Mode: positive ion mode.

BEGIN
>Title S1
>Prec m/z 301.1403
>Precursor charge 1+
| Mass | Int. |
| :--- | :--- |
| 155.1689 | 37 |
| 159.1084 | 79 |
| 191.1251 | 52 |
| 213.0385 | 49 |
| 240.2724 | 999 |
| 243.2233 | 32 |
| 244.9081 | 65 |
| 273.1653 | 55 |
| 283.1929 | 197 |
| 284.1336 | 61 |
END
The ion is C16H22NaO4+. This ion alone may not settle the call. Some main peaks are unassigned, so the spectrum may be mixed. Observed at 8.1 min.

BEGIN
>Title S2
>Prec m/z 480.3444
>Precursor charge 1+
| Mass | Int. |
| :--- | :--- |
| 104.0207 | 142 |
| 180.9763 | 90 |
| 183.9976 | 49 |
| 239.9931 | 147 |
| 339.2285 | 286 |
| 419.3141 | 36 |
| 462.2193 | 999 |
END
The ion is C24H51NO6P+. This scan alone may not settle the call. Some main peaks are unassigned, so the spectrum may be mixed. Observed at 8.1 min.

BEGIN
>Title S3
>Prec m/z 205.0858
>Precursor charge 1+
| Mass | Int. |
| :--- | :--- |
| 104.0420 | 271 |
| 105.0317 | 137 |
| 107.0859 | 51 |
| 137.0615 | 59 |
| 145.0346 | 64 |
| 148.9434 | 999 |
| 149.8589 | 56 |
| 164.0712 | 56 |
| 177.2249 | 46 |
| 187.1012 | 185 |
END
Ion formula probably C12H13O3+. This scan alone may not settle the call. Some main peaks are unassigned, so the spectrum may be mixed. Observed at 8.1 min.

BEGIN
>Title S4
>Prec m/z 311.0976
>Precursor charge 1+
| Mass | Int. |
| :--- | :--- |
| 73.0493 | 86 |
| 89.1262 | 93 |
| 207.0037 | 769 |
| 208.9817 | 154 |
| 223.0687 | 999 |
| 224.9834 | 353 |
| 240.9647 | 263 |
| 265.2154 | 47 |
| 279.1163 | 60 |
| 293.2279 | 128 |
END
Reads as siloxane background ion. This scan alone may not settle the call. (p = 0.93). Observed at 8.2 min.

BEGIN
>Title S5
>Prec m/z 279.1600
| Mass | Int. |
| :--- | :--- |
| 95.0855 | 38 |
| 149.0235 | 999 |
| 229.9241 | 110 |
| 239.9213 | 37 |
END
C16H23O4+; most likely C16H22O4 as [M+H]+. No structure assigned. Class: Benzene and substituted derivatives. (p = 0.91). Observed at 8.3 min.
Possible structures for C16H22O4 [M+H]+ (probability): Dibutyl phthalate, CCCCOC(=O)c1ccccc1C(=O)OCCCC (30%); Diisobutyl phthalate, CC(C)COC(=O)c1ccccc1C(=O)OCC(C)C (8%); MEHP, CCCCC(CC)COC(=O)c1ccccc1C(=O)O (5%); Octyl hydrogen phthalate, CCCCCCCCOC(=O)c1ccccc1C(=O)O (5%); something else (52%)
Fragment ions: 149.0235 C8H5O3+

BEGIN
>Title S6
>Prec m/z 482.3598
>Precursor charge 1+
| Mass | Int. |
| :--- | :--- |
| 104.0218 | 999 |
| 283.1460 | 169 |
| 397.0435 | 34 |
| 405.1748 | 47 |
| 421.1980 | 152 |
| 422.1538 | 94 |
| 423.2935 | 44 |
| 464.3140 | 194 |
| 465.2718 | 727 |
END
The ion is C24H53NO6P+. This scan alone may not settle the call. Some main peaks are unassigned, so the spectrum may be mixed. Observed at 8.4 min.

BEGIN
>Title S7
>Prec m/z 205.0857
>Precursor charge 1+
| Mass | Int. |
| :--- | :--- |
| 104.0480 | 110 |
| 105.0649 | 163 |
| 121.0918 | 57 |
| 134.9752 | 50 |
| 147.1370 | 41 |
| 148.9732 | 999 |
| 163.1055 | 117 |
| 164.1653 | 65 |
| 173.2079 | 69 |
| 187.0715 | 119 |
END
Ion formula probably C12H13O3+. This scan alone may not settle the call. Some main peaks are unassigned, so the spectrum may be mixed. Observed at 8.5 min.

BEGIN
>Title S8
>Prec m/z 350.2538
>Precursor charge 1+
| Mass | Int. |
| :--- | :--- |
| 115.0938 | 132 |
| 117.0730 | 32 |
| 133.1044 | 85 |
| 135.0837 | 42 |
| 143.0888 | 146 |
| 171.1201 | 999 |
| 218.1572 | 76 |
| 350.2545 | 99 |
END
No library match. Candidate ion formulas, none certain: C18H40NOS2+ 0.18. Observed at 8.5 min.

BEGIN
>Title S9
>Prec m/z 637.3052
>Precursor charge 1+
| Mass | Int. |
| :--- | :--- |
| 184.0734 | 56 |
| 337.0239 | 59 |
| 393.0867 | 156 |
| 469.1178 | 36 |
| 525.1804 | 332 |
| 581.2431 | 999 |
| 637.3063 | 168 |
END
Tentatively CC(C)(C)c1ccc(OP2(=O)OCC3(CO2)COP(=O)(Oc2ccc(C(C)(C)C)cc2C(C)(C)C)OC3)c(C(C)(C)C)c1 (C33H50O8P2, [M+H]+). This scan alone may not settle the call. (p = 0.59). Observed at 8.5 min.
Possible structures for C33H50O8P2 [M+H]+ (probability): CC(C)(C)c1ccc(OP2(=O)OCC3(CO2)COP(=O)(Oc2ccc(C(C)(C)C)cc2C(C)(C)C)OC3)c(C(C)(C)C)c1 (59%); something else (41%)
Fragment ions: 337.0239 C11H15O8P2+; 393.0867 C15H23O8P2+; 525.1804 C25H35O8P2+; 581.2431 C29H43O8P2+ loss of C4H8; 637.3063 C33H51O8P2+ precursor

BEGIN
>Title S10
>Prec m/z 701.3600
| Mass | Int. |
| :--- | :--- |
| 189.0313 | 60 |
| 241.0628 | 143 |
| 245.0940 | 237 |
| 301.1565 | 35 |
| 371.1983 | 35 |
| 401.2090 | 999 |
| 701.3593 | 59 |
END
Ion formula probably C35H59O10P2+. (p = 0.75). Observed at 8.5 min.
Fragment ions: 189.0313 C7H10O4P+; 241.0628 C11H14O4P+; 245.0940 C11H18O4P+; 401.2090 C20H34O6P+; 701.3593 C35H59O10P2+ precursor

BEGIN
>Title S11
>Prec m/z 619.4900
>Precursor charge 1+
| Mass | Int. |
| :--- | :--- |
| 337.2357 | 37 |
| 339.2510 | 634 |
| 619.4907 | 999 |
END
Ion formula probably C36H68NaO6+. (p = 0.51). Observed at 8.6 min.
Fragment ions: 339.2510 C18H36NaO4+; 619.4907 C36H68NaO6+ precursor

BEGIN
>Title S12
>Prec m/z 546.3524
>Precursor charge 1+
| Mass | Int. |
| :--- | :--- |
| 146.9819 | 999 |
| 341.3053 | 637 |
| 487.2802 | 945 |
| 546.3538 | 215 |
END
Likely the lipid LPC 18:0 (C26H54NO7P, [M+Na]+). (p = 0.74). Observed at 8.7 min.
Fragment ions: 146.9819 C2H5NaO4P+; 341.3053 C21H41O3+; 487.2802 C23H45NaO7P+ loss of C3H9N; 546.3538 C26H54NNaO7P+ precursor

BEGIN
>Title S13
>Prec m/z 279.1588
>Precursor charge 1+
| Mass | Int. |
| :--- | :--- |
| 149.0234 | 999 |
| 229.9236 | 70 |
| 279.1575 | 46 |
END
C16H23O4+; most likely C16H22O4 as [M+H]+. No structure assigned. (p = 0.92). Observed at 8.9 min.
Possible structures for C16H22O4 [M+H]+ (probability): Dibutyl phthalate, CCCCOC(=O)c1ccccc1C(=O)OCCCC (30%); Diisobutyl phthalate, CC(C)COC(=O)c1ccccc1C(=O)OCC(C)C (8%); MEHP, CCCCC(CC)COC(=O)c1ccccc1C(=O)O (5%); Octyl hydrogen phthalate, CCCCCCCCOC(=O)c1ccccc1C(=O)O (5%); something else (52%)
Fragment ions: 149.0234 C8H5O3+; 279.1575 C16H23O4+ precursor

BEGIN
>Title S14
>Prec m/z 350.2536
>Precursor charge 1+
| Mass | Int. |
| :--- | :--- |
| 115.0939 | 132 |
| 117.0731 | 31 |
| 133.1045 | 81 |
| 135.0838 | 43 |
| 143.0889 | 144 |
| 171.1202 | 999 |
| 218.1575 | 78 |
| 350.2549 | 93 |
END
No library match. Candidate ion formulas, none certain: C18H40NOS2+ 0.17. Observed at 8.9 min.

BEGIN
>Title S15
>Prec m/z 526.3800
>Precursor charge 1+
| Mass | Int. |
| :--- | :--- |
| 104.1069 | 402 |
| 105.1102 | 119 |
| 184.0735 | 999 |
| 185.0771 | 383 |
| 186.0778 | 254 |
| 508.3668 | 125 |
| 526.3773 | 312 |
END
Ion formula probably C26H55NO7P+. The selected precursor is its M+2 isotope peak. (p = 0.85). Observed at 9.0 min.

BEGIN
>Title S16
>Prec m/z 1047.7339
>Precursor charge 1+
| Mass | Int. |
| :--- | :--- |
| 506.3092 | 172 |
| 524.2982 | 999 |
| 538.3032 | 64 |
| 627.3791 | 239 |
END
Ion formula probably C52H109N2O14P2+. This scan alone may not settle the call. Some main peaks are unassigned, so the spectrum may be mixed. Observed at 9.1 min.

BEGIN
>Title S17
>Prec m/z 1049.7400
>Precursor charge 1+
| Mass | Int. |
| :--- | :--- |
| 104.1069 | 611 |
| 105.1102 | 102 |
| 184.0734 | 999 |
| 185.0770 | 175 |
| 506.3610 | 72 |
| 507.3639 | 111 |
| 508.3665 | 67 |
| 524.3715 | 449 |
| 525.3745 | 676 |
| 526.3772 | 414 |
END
Ion formula probably C52H109N2O14P2+. The selected precursor is its M+2 isotope peak. Observed at 9.1 min.

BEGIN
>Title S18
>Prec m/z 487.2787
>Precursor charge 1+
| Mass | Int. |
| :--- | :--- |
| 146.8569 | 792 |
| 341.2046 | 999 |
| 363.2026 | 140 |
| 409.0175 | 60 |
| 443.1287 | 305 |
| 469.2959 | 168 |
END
Ion formula probably C23H45NaO7P+. This scan alone may not settle the call. Observed at 9.1 min.

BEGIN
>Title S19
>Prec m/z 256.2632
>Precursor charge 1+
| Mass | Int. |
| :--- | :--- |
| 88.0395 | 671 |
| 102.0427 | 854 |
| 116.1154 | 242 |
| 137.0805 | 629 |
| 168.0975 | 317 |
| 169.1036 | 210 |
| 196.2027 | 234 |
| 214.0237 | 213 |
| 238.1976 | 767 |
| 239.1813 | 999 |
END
Ion formula probably C16H34NO+. Some main peaks are unassigned, so the spectrum may be mixed. Observed at 9.2 min.

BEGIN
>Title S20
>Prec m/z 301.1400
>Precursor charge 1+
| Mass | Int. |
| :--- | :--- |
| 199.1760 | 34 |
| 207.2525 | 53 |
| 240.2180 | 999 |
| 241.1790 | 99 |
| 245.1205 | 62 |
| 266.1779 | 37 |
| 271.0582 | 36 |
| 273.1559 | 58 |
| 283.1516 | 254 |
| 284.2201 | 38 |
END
Ion formula probably C16H22NaO4+. This scan alone may not settle the call. Some main peaks are unassigned, so the spectrum may be mixed. Observed at 9.2 min.

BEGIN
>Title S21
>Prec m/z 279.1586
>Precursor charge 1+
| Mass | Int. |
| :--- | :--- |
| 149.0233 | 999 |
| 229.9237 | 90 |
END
C16H23O4+; most likely C16H22O4 as [M+H]+. No structure assigned. Class: Benzene and substituted derivatives. (p = 0.92). Observed at 9.2 min.
Possible structures for C16H22O4 [M+H]+ (probability): Dibutyl phthalate, CCCCOC(=O)c1ccccc1C(=O)OCCCC (30%); Diisobutyl phthalate, CC(C)COC(=O)c1ccccc1C(=O)OCC(C)C (8%); MEHP, CCCCC(CC)COC(=O)c1ccccc1C(=O)O (5%); Octyl hydrogen phthalate, CCCCCCCCOC(=O)c1ccccc1C(=O)O (5%); something else (52%)
Fragment ions: 149.0233 C8H5O3+

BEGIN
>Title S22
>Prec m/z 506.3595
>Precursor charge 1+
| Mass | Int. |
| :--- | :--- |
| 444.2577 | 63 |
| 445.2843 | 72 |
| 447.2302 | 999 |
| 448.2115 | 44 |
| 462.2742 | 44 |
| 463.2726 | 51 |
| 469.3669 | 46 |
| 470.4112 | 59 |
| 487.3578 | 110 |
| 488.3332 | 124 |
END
Ion formula probably C26H53NO6P+. This scan alone may not settle the call. Some main peaks are unassigned, so the spectrum may be mixed. Observed at 9.3 min.

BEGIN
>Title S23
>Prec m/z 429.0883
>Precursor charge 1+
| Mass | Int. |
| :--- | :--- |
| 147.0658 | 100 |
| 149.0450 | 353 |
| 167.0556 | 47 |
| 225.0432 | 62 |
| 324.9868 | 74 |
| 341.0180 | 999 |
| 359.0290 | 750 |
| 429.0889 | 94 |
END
Reads as siloxane background ion. (p = 0.95). Observed at 9.3 min.

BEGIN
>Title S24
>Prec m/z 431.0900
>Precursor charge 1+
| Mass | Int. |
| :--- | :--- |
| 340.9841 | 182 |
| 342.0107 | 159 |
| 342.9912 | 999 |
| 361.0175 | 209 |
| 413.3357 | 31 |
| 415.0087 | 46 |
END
Reads as inorganic or metal-containing ion. This scan alone may not settle the call. (p = 0.78). Observed at 9.4 min.

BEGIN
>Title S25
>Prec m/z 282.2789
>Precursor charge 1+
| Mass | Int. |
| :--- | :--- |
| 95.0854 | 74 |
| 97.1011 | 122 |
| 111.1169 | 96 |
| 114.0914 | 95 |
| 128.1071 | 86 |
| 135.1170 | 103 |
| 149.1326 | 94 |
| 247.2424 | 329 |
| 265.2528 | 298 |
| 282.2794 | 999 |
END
A weak lead: FA 18:1 amide, C18H35NO, [M+H]+. (p = 0.53). Observed at 9.5 min.
Fragment ions: 95.0854 C7H11+; 97.1011 C7H13+; 111.1169 C8H15+; 114.0914 C6H12NO+; 128.1071 C7H14NO+; 135.1170 C10H15+; 149.1326 C11H17+; 247.2424 C18H31+ loss of H2O + NH3; 265.2528 C18H33O+ loss of NH3; 282.2794 C18H36NO+ precursor

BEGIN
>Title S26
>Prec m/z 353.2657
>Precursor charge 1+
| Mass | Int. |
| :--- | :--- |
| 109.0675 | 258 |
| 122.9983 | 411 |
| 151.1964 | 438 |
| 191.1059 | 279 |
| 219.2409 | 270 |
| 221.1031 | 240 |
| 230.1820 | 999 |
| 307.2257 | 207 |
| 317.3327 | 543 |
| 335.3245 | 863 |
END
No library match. Formula: undetermined. Losses from the precursor: C2H6O to 307.2257. Observed at 9.6 min.

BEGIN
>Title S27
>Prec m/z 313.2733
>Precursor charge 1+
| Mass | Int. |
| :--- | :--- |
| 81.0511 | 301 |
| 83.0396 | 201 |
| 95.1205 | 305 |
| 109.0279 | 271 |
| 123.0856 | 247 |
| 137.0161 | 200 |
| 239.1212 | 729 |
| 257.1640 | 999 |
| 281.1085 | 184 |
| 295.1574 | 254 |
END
The ion is C19H37O3+. This scan alone may not settle the call. Some main peaks are unassigned, so the spectrum may be mixed. Observed at 9.7 min.

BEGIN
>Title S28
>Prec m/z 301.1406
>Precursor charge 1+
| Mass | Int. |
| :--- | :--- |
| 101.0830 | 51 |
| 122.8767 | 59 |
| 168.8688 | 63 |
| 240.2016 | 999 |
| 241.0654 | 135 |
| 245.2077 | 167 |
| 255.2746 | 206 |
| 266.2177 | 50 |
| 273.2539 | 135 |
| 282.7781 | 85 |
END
The ion is C16H22NaO4+. This ion alone may not settle the call. Some main peaks are unassigned, so the spectrum may be mixed. Observed at 9.7 min.

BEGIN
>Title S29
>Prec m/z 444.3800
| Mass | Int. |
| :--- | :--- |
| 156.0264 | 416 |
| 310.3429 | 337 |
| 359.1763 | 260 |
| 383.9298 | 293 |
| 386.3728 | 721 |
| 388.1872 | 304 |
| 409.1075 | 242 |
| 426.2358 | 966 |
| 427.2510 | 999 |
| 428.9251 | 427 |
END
Ion formula probably C24H50N3O4+. This scan alone may not settle the call. Some main peaks are unassigned, so the spectrum may be mixed. Observed at 9.7 min.

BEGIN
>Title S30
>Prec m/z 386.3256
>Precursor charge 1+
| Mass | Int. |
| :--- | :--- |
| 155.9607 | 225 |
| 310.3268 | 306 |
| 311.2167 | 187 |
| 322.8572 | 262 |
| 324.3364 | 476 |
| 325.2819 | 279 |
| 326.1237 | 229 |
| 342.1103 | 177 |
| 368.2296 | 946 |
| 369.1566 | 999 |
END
Ion formula probably C22H44NO4+. Some main peaks are unassigned, so the spectrum may be mixed. Observed at 9.8 min.

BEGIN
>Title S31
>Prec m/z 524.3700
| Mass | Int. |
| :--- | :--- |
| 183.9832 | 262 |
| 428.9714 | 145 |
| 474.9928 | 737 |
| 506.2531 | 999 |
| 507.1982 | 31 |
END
Ion formula probably C26H55NO7P+. Some main peaks are unassigned, so the spectrum may be mixed. Observed at 9.9 min.

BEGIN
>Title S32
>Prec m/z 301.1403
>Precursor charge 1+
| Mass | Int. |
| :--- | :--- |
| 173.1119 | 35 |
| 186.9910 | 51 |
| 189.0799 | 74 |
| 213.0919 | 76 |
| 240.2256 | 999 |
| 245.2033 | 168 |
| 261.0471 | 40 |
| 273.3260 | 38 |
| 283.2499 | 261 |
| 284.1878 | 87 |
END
Ion formula probably C16H22NaO4+. This scan alone may not settle the call. Some main peaks are unassigned, so the spectrum may be mixed. Observed at 10.1 min.

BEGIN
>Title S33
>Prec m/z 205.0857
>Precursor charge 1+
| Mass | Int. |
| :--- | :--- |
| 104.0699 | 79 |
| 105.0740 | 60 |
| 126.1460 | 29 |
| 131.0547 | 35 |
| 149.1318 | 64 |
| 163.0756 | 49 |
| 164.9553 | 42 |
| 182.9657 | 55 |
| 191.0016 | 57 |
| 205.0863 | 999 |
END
Ion formula probably C12H13O3+. This scan alone may not settle the call. Observed at 10.1 min.

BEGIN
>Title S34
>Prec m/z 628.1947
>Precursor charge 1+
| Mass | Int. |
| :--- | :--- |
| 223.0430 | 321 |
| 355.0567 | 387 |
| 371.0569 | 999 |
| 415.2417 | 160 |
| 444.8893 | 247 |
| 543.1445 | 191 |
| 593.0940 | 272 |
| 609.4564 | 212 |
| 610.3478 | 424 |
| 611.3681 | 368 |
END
Reads as siloxane background ion. This scan alone may not settle the call. (p = 0.93). Observed at 10.1 min.

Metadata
Organism or sample type: Homo sapiens
MS platform: LTQ Velos ETD
Preparation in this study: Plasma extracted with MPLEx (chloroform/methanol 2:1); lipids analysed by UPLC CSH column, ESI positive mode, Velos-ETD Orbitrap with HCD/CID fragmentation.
Material: blood plasma
Clinical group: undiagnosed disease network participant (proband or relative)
Method: LC-MS/MS lipidomics, positive mode
Data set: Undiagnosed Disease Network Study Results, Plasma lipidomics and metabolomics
